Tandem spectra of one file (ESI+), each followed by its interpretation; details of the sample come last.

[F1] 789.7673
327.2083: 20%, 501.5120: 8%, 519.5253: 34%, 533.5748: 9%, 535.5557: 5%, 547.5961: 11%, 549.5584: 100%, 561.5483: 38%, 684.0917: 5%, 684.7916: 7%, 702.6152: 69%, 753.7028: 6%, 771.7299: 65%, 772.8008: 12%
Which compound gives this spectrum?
Best ion formula, uncertain: C52H101O4+. This ion alone may not settle the call. RT 29.3 min.

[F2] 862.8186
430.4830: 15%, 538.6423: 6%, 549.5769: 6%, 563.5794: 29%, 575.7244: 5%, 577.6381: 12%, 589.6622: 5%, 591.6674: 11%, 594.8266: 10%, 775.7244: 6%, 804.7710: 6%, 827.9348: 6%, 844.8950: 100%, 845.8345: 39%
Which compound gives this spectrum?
Best ion formula, uncertain: C55H108NO5+. This scan alone may not settle the call. RT 29.4 min.

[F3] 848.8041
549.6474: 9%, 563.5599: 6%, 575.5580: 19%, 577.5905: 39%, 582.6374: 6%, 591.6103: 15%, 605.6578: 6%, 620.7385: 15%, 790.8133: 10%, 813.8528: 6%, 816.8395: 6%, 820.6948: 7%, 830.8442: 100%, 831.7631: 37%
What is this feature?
Best ion formula, uncertain: C54H106NO5+. RT 29.4 min.

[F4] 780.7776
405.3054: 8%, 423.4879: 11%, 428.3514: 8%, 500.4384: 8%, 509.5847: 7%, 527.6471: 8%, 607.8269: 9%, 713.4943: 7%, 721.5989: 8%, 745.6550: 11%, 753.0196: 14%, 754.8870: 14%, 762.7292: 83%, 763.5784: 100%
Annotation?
Best ion formula, uncertain: C50H102NO4+. This scan alone may not settle the call. RT 29.4 min.

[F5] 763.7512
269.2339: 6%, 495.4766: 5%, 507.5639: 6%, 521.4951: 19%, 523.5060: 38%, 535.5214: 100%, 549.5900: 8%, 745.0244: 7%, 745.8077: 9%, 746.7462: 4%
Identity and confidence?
Best ion formula, uncertain: C50H99O4+. This scan alone may not settle the call. RT 29.4 min.

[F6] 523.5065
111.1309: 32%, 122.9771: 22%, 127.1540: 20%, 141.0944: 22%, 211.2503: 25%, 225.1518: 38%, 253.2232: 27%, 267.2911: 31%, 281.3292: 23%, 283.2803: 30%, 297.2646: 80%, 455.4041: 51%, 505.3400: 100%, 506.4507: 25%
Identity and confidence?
Best ion formula, uncertain: C34H67O3+. This scan alone may not settle the call. RT 29.5 min.

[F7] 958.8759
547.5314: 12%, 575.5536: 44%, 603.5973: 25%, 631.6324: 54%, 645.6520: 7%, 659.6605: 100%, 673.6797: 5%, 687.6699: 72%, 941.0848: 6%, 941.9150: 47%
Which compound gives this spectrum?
Best ion formula, uncertain: C61H116NO6+. RT 29.5 min.

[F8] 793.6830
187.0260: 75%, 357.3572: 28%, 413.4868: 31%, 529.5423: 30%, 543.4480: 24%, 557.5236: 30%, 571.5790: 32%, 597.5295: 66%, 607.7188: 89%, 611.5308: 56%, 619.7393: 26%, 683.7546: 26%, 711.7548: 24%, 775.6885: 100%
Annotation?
Composition C56H89O2+; not identified further. This scan alone may not settle the call. Some main peaks are unassigned, so the spectrum may be mixed. RT 29.5 min.

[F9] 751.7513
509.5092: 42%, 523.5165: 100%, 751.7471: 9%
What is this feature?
Best ion formula, uncertain: C49H99O4+. This scan alone may not settle the call. Some main peaks are unassigned, so the spectrum may be mixed. RT 29.5 min.

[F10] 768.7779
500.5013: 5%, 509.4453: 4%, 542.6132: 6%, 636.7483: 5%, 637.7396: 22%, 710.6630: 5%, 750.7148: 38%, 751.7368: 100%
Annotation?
Best ion formula, uncertain: C49H102NO4+. This ion alone may not settle the call. RT 29.5 min.

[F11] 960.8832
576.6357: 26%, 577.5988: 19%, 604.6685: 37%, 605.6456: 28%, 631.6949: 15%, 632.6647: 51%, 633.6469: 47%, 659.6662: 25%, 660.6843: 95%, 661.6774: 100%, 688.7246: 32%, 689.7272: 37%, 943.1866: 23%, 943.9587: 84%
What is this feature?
Best ion formula, uncertain: C61H116NO6+. The selected precursor is its M+2 isotope peak. RT 29.6 min.

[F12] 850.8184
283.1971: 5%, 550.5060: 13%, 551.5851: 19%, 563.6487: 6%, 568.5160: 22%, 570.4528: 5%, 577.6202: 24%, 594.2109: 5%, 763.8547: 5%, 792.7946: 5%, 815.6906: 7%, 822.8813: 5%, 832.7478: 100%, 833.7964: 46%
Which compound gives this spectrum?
Best ion formula, uncertain: C54H108NO5+. This scan alone may not settle the call. RT 29.6 min.

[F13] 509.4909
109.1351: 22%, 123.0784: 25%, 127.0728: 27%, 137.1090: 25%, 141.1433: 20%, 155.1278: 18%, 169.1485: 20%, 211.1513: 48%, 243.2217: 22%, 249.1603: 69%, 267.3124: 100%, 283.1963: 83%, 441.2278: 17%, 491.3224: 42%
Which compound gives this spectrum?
Best ion formula, uncertain: C33H65O3+. Possibly formed in the source. Some main peaks are unassigned, so the spectrum may be mixed. RT 29.7 min.

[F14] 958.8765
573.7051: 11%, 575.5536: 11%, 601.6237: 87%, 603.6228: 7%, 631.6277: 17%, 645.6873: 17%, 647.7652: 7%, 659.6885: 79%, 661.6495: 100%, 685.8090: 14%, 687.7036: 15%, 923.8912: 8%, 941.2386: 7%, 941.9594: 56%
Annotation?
Best ion formula, uncertain: C61H116NO6+. RT 29.8 min.
Fragment ions: 661.6495 C44H85O3+; 645.6873 C45H89O+; 601.6237 C42H81O+

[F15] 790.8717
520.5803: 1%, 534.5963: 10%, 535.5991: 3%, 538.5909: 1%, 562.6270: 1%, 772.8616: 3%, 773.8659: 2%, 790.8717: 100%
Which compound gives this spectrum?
[M+H]+ of C54H111NO; a weak lead is N,N-dioctadecyloctadecan-1-amine oxide, CCCCCCCCCCCCCCCCCC[N+]([O-])(CCCCCCCCCCCCCCCCCC)CCCCCCCCCCCCCCCCCC or something close to it. RT 29.9 min.
Chance of each structure for C54H111NO [M+H]+: N,N-dioctadecyloctadecan-1-amine oxide, CCCCCCCCCCCCCCCCCC[N+]([O-])(CCCCCCCCCCCCCCCCCC)CCCCCCCCCCCCCCCCCC: 60%; not listed: 40%
Fragment ions: 790.8717 C54H112NO+ precursor; 772.8616 C54H110N+ (H2O lost); 562.6270 C39H80N+; 538.5909 C36H76NO+; 534.5963 C37H76N+; 520.5803 C36H74N+

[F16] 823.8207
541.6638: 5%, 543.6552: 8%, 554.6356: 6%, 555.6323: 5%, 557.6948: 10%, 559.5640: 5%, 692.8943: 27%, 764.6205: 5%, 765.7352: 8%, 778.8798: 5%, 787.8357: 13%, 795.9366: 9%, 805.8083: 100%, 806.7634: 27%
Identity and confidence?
Best ion formula, uncertain: C52H107N2O4+. RT 29.9 min.
Fragment ions: 805.8083 C52H105N2O3+ (H2O lost)

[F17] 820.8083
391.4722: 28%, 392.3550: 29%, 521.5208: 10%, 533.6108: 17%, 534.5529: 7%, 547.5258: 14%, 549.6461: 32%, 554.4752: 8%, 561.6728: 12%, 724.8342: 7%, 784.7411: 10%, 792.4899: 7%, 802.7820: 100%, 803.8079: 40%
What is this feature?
Composition C53H106NO4+; not identified further. This scan alone may not settle the call. RT 30.0 min.

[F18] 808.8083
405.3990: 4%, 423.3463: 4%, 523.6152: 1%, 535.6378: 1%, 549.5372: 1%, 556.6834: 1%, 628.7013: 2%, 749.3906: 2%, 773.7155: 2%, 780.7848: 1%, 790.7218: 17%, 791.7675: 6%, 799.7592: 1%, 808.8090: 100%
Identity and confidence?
Best ion formula, uncertain: C52H106NO4+. This scan alone may not settle the call. RT 30.0 min.

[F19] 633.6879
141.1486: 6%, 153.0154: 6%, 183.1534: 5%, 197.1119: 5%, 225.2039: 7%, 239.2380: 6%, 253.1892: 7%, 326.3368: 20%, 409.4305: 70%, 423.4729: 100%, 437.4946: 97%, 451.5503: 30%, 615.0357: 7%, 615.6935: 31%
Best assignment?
Best ion formula, uncertain: C44H89O+. This scan alone may not settle the call. Some main peaks are unassigned, so the spectrum may be mixed. RT 30.1 min.

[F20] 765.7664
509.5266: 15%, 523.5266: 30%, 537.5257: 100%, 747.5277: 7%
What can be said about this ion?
Best ion formula, uncertain: C50H101O4+. This scan alone may not settle the call. RT 30.1 min.

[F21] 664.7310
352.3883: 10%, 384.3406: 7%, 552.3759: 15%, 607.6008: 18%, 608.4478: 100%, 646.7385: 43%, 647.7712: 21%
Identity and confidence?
Likely inorganic or metal-containing ion. This scan alone may not settle the call. RT 30.2 min.

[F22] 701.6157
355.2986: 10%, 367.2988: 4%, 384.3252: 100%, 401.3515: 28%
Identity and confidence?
[M+H]+ of C44H80N2O4; a weak lead is CCCCCCC(O)CCCCCCCCCCC(=O)NCc1cccc(CNC(=O)CCCCCCCCCCC(O)CCCCCC)c1 or something close to it. RT 30.2 min.
Chance of each structure for C44H80N2O4 [M+H]+: CCCCCCC(O)CCCCCCCCCCC(=O)NCc1cccc(CNC(=O)CCCCCCCCCCC(O)CCCCCC)c1: 53%; not listed: 47%
Fragment ions: 401.3515 C26H45N2O+; 384.3252 C26H42NO+; 367.2988 C26H39O+; 355.2986 C25H39O+

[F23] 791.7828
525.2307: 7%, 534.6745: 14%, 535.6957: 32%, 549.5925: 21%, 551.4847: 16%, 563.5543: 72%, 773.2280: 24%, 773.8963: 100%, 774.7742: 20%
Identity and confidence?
Best ion formula, uncertain: C52H103O4+. This ion alone may not settle the call. RT 30.3 min.

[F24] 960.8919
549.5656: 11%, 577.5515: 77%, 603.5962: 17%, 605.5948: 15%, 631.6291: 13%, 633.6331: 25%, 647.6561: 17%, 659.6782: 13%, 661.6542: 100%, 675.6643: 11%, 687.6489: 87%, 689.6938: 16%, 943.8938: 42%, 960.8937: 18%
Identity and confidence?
Best ion formula, uncertain: C61H118NO6+. RT 30.3 min.
Fragment ions: 960.8937 C61H118NO6+ precursor; 943.8938 C61H117NO5+•; 687.6489 C42H87O6+; 675.6643 C45H87O3+; 577.5515 C38H73O3+

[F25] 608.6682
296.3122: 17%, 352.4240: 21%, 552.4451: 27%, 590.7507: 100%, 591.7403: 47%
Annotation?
Likely inorganic or metal-containing ion. RT 30.5 min.

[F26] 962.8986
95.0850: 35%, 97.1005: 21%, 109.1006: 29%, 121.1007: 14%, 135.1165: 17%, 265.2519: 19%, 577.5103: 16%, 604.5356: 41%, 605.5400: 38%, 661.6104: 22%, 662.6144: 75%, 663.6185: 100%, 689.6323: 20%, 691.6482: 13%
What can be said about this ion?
Best ion formula, uncertain: C61H118NO6+. The selected precursor is its M+2 isotope peak. RT 30.5 min.

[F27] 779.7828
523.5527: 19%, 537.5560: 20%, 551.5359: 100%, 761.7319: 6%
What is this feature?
Best ion formula, uncertain: C51H103O4+. This scan alone may not settle the call. RT 30.6 min.
Fragment ions: 551.5359 C36H71O3+

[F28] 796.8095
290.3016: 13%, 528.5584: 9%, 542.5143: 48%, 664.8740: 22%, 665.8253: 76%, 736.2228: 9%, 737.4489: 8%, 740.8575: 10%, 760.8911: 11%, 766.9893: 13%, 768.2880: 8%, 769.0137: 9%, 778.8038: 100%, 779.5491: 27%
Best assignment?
Best ion formula, uncertain: C51H106NO4+. This ion alone may not settle the call. RT 30.6 min.

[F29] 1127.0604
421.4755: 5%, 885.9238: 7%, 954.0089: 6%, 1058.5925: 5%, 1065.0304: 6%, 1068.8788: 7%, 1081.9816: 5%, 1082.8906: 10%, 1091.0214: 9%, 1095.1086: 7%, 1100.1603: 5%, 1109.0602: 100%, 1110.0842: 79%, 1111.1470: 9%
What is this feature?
Best ion formula, uncertain: C73H140NO6+. This scan alone may not settle the call. RT 30.6 min.

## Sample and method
Source given for the study: soil microbial community
Acquired on: LTQ Orbitrap Velos Pro
Preparation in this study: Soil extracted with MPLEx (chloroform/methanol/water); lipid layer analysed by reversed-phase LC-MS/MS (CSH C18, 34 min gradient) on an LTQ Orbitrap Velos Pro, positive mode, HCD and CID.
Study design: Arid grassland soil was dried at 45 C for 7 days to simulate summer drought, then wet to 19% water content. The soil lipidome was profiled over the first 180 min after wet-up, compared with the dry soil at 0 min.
Sample metadata: material: arid grassland soil; treatment: rewetting with water to 19% gravimetric water; time: 90 min after wet-up; method: LC-MS/MS positive mode, reversed-phase lipidomics
Study: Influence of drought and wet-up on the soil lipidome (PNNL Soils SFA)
